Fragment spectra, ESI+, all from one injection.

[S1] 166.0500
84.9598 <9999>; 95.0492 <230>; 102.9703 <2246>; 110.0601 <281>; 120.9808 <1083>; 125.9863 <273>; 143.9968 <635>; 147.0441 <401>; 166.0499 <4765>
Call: Ion formula probably C8H8NO3+. Possibly formed in the source. Much of the strong signal is not assigned to this ion. RT 1.8 min.

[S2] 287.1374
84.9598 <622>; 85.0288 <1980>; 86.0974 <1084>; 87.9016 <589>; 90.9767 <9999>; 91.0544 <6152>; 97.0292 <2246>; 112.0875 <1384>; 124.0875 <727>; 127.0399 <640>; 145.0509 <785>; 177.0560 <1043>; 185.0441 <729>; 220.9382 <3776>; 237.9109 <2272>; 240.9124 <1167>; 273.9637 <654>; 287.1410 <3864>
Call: Ion formula probably C14H20N2NaO3+. This scan alone may not settle the call. RT 1.7 min.

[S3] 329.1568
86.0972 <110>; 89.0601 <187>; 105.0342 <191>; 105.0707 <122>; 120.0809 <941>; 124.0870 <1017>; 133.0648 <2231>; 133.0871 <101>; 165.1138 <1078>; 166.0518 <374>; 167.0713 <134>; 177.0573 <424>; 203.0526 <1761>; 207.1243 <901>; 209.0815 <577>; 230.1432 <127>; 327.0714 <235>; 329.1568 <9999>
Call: Small ions: 165.1138 C8H13N4+, 124.0870 C6H10N3+, 120.0809 C8H10N+, 89.0601 C4H9O2+. Often a marker: 120.0809 (phenylalanine immonium); isomers are possible. RT 1.8 min.

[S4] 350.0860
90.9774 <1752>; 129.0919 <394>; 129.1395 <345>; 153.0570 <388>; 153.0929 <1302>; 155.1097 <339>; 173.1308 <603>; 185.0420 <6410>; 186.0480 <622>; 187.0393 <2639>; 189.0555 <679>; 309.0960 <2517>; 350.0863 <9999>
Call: Likely formula C14H17NO8 ([M+Na]+, ion C14H17NNaO8+). This scan alone may not settle the call. RT 1.7 min.
Peak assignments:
  m/z 129.0919 C7H13O2+
  m/z 185.0420 C6H10NaO5+
  m/z 187.0393 C11H7O3+
  m/z 189.0555 C11H9O3+
  m/z 350.0863 C14H17NNaO8+ (precursor)

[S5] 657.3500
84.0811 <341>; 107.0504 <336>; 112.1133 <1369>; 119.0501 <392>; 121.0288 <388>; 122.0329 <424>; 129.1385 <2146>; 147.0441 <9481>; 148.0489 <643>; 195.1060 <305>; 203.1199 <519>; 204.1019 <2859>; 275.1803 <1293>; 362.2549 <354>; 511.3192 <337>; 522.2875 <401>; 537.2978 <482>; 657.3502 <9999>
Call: Ion formula probably C34H49N4O9+. RT 1.7 min.
Structure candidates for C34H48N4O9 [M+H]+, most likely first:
  O=C1CC(c2ccc(O)cc2)NCCCNCCCCN(C(=O)C=Cc2ccc(OC3OC(CO)C(O)C(O)C3O)cc2)CCCN1 (in silico) 0.11
  O=C1CC(c2ccc(OC3OC(CO)C(O)C(O)C3O)cc2)NCCCNCCCCN(C(=O)C=Cc2ccc(O)cc2)CCCN1 (in silico) 0.03
  something else 0.86
Peak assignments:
  m/z 119.0501 C8H7O+
  m/z 121.0288 C7H5O2+
  m/z 129.1385 C7H17N2+
  m/z 147.0441 C9H7O2+
  m/z 204.1019 C12H14NO2+
  m/z 275.1803 C21H23+
  m/z 522.2875 C31H40NO6+
  m/z 537.2978 C31H41N2O6+
  m/z 657.3502 C34H49N4O9+ (precursor)

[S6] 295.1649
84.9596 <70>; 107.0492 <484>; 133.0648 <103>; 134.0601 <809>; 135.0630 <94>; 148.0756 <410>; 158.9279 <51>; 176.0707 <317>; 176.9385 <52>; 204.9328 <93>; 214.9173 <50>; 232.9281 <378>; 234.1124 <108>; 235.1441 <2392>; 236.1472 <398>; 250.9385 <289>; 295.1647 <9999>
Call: [M+H]+ of C15H22N2O4; a weak lead is H-Tyr-Leu-OH, CC(C)CC(NC(=O)C(N)Cc1ccc(O)cc1)C(=O)O or something close to it. This scan alone may not settle the call. RT 1.8 min.
Structure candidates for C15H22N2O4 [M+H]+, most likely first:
  H-Tyr-Leu-OH, CC(C)CC(NC(=O)C(N)Cc1ccc(O)cc1)C(=O)O 0.05
  H-Tyr-Ile-OH, CCC(C)C(NC(=O)C(N)Cc1ccc(O)cc1)C(=O)O 0.04
  CCCCC(NC(=O)C(N)Cc1ccc(O)cc1)C(=O)O 0.03
  something else 0.88
Peak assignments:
  m/z 107.0492 C7H7O+
  m/z 133.0648 C9H9O+
  m/z 134.0601 C8H8NO+
  m/z 148.0756 C9H10NO+
  m/z 176.0707 C10H10NO2+
  m/z 234.1124 C13H16NO3+ (C2H7NO lost)
  m/z 235.1441 C13H19N2O2+ (C2H4O2 lost)
  m/z 295.1647 C15H23N2O4+ (precursor)

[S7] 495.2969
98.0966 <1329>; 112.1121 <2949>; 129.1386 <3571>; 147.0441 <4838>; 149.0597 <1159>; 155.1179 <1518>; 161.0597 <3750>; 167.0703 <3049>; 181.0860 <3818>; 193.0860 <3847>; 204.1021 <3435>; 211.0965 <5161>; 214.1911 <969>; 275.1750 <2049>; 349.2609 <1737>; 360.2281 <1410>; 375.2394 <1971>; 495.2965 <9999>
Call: [M+H]+ of C28H38N4O4; a weak lead is O=C1CC(c2ccc(O)cc2)NCCCNCCCCN(C(=O)C=Cc2ccc(O)cc2)CCCN1 or something close to it. RT 1.8 min.
Structure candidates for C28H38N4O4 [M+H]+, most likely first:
  O=C1CC(c2ccc(O)cc2)NCCCNCCCCN(C(=O)C=Cc2ccc(O)cc2)CCCN1 0.29
  something else 0.71
Peak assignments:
  m/z 98.0966 C6H12N+
  m/z 112.1121 C7H14N+
  m/z 129.1386 C7H17N2+
  m/z 147.0441 C9H7O2+
  m/z 149.0597 C9H9O2+
  m/z 155.1179 C8H15N2O+
  m/z 161.0597 C10H9O2+
  m/z 167.0703 C9H11O3+
  m/z 181.0860 C10H13O3+
  m/z 193.0860 C11H13O3+
  m/z 204.1021 C12H14NO2+
  m/z 211.0965 C11H15O4+
  m/z 214.1911 C11H24N3O+
  m/z 275.1750 C16H23N2O2+
  m/z 349.2609 C19H33N4O2+
  m/z 360.2281 C20H30N3O3+
  m/z 375.2394 C20H31N4O3+
  m/z 495.2965 C28H39N4O4+ (precursor)

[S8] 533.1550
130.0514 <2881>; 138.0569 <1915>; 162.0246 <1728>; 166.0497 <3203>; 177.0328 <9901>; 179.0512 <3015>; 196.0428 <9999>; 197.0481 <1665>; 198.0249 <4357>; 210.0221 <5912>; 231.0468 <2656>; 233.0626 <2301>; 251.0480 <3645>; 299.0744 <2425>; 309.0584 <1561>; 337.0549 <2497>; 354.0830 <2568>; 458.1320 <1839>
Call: Likely formula C20H28N4O11S ([M+H]+, ion C20H29N4O11S+). Likely class: Carboxylic acids and derivatives. RT 1.7 min.
Peak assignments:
  m/z 162.0246 C8H6N2S+•
  m/z 166.0497 C8H8NO3+
  m/z 179.0512 C8H9N3S+•
  m/z 196.0428 C9H10NO2S+
  m/z 198.0249 C4H8NO8+
  m/z 210.0221 C9H8NO3S+
  m/z 299.0744 C17H15O3S+
  m/z 309.0584 C18H13O3S+
  m/z 458.1320 C14H26N4O11S+•

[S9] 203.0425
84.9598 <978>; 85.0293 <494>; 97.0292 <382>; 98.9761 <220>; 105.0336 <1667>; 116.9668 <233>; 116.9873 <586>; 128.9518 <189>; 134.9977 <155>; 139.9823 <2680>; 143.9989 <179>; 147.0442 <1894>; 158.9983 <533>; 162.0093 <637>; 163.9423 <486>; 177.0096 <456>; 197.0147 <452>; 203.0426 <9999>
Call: Likely inorganic or metal-containing ion. This scan alone may not settle the call. RT 1.8 min.

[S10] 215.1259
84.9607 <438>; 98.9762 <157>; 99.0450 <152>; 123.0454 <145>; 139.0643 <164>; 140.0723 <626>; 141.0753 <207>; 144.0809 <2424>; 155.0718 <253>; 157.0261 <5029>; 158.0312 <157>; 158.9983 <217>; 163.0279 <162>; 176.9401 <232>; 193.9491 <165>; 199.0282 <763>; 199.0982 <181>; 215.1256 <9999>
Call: Ion formula probably C9H20NaO4+. Another ion of the same compound would help confirm this. RT 1.7 min.

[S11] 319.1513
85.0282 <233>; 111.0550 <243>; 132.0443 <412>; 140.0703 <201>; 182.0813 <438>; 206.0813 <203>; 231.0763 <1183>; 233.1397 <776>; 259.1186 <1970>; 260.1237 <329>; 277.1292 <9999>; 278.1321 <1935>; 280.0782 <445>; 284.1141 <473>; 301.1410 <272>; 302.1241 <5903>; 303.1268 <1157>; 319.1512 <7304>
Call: Ion formula probably C14H19N6O3+. RT 1.7 min.
Peak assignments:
  m/z 132.0443 C8H6NO+
  m/z 182.0813 C9H12NO3+
  m/z 231.0763 C12H11N2O3+ (C2H8N4 lost)
  m/z 233.1397 C12H17N4O+ (C2H2N2O2 lost)
  m/z 259.1186 C13H15N4O2+ (CH4N2O lost)
  m/z 277.1292 C13H17N4O3+ (CH2N2 lost)
  m/z 284.1141 C14H14N5O2+ (H2O + NH3 lost)
  m/z 302.1241 C14H16N5O3+ (NH3 lost)
  m/z 319.1512 C14H19N6O3+ (precursor)

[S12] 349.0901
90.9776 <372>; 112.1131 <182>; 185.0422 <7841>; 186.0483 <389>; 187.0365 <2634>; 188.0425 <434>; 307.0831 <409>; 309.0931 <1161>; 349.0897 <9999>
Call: [M+Na]+ of C15H18O8; probably Coumaroyl Hexoside, O=C(C=Cc1ccc(O)cc1)OC1OC(CO)C(O)C(O)C1O or a near isomer. This scan alone may not settle the call. RT 1.7 min.
Structure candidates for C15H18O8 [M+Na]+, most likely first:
  Coumaroyl Hexoside, O=C(C=Cc1ccc(O)cc1)OC1OC(CO)C(O)C(O)C1O 0.10
  O=C(O)C=Cc1ccc(OC2OC(CO)C(O)C(O)C2O)cc1 0.03
  something else 0.87
Peak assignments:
  m/z 185.0422 C6H10NaO5+
  m/z 187.0365 C9H8NaO3+
  m/z 349.0897 C15H18NaO8+ (precursor)

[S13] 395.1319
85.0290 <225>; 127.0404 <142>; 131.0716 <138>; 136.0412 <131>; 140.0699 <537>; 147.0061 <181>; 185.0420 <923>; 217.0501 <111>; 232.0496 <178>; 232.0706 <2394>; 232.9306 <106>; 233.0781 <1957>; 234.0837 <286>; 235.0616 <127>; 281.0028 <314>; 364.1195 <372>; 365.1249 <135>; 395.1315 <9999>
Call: [M+Na]+ of C17H24O9; probably Syringin, COc1cc(C=CCO)cc(OC)c1OC1OC(CO)C(O)C(O)C1O or a near isomer. Likely class: Organooxygen compounds. RT 1.7 min.
Structure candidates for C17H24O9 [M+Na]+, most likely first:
  Syringin, COc1cc(C=CCO)cc(OC)c1OC1OC(CO)C(O)C(O)C1O 0.87
  something else 0.13
Peak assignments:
  m/z 85.0290 C4H5O2+
  m/z 147.0061 C6H4NaO3+
  m/z 185.0420 C6H10NaO5+
  m/z 217.0501 C12H9O4+
  m/z 232.0706 C11H13NaO4+•
  m/z 233.0781 C11H14NaO4+
  m/z 395.1315 C17H24NaO9+ (precursor)

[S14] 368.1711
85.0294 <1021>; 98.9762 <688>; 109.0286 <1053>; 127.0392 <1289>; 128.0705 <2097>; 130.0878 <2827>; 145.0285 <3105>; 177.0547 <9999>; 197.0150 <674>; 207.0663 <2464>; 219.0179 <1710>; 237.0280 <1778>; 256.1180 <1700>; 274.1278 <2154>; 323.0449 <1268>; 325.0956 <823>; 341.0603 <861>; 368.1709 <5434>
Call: Ion formula probably C18H26NO7+. This scan alone may not settle the call. RT 1.7 min.
Peak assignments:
  m/z 85.0294 C4H5O2+
  m/z 109.0286 C6H5O2+
  m/z 127.0392 C6H7O3+
  m/z 128.0705 C6H10NO2+
  m/z 145.0285 C9H5O2+
  m/z 177.0547 C10H9O3+
  m/z 207.0663 C11H11O4+
  m/z 237.0280 C10H7NO6+•
  m/z 256.1180 C12H18NO5+
  m/z 274.1278 C12H20NO6+ (C6H6O lost)
  m/z 368.1709 C18H26NO7+ (precursor)

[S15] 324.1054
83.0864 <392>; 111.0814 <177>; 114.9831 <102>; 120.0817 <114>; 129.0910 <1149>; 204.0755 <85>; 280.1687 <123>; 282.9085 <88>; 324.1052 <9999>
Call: Likely formula C13H19NO7 ([M+Na]+, ion C13H19NNaO7+). Another ion of the same compound would help confirm this. RT 1.7 min.
Peak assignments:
  m/z 83.0864 C6H11+
  m/z 111.0814 C7H11O+
  m/z 120.0817 C8H10N+
  m/z 129.0910 C7H13O2+
  m/z 324.1052 C13H19NNaO7+ (precursor)

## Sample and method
Species: Zea mays with Bacillus subtilis
Instrument: Q-Exactive
Preparation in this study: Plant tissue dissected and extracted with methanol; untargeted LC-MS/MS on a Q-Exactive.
Run details: extract: methanol; treatment: Bacillus subtilis inoculation; material: corn plant tissue
Dataset: Corn-Bacillus Interaction V
Tags: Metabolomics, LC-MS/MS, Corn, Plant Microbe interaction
